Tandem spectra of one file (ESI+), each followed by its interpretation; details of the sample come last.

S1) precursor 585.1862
**tall [above 30% of base peak]** 160.0620 [C6H10NO4+] / 293.0989
**medium [5-30%]** 161.0585 / 204.0219 / 247.0908 / 293.0363 / 294.1009 / 337.0618 / 381.0318 [C12H13O14+] / 382.0198 [C6H12N3O16+] / 419.0150 [C8H11N4O16+]
**short [below 5%]** 132.0645 / 212.9960 / 231.9213 / 259.9812 / 302.8703 / 303.0239 / 315.0832 / 345.9610 / 380.8421 / 381.0075 / 397.0219 [C12H13O15+] / 402.9993 / 411.0394 / 453.2001 / 460.9672 / 477.9489 / 555.0339
ID: Composition C20H33N4O16+; not identified further. This scan alone may not settle the call. tR 0.4 min.

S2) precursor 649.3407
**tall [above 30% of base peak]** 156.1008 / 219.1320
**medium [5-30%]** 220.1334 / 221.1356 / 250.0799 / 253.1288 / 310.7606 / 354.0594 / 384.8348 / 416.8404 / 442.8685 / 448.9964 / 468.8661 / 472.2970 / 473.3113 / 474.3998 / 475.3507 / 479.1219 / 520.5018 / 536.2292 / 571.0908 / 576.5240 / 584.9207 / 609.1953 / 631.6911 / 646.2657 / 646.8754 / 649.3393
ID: Tentative composition C32H51NNaO11+. The selected precursor is its M+1 isotope peak. tR 3.5 min.

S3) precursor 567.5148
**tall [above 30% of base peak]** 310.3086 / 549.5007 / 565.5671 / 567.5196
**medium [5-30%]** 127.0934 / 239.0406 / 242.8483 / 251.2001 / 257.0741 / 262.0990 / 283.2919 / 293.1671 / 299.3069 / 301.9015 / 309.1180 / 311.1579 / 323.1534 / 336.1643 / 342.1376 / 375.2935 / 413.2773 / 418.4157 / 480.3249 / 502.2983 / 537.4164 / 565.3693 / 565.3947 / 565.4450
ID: Precursor loses H2O to 549.5007. tR 5.2 min.

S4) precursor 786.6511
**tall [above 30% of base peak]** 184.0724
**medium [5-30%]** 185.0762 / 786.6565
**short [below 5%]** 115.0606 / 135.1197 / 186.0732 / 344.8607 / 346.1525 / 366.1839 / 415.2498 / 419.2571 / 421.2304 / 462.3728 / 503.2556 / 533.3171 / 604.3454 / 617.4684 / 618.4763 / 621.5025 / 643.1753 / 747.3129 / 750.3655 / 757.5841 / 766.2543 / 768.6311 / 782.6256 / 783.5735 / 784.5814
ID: Tentatively the lipid SM 40:2;O2 (C45H89N2O6P, [M+H]+). The selected precursor is its M+1 isotope peak. tR 5.6 min.

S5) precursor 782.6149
**tall [above 30% of base peak]** 184.0730 [C5H15NO4P+]
**medium [5-30%]** 443.0063 / 559.5202 [C34H72O3P+] / 723.4886
**short [below 5%]** 124.9958 / 185.0722 / 186.0770 / 190.9034 / 233.1782 / 279.0501 / 284.1666 / 309.1714 / 343.0096 / 387.2478 / 437.0774 / 596.9162 / 599.4899 / 614.0534 / 617.5024 / 620.4920 / 649.8648 / 663.4604 / 707.8439 / 762.5361 / 778.7874 / 779.4175 / 779.5000 / 780.1609
ID: Likely formula C45H84NO7P ([M+H]+, ion C45H85NO7P+). This scan alone may not settle the call. tR 6.1 min.

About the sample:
Sample origin: Homo sapiens
Mass spectrometer: maXis
Preparation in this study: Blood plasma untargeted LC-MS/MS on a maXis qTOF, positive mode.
Time: 005 min after dosing
Material: blood plasma
Method: LC-MS/MS positive mode maXis
Treatment: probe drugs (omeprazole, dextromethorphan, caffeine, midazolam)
Clinical group: after antibiotics
Project: INN - Drug Metabolism Blood
Tags: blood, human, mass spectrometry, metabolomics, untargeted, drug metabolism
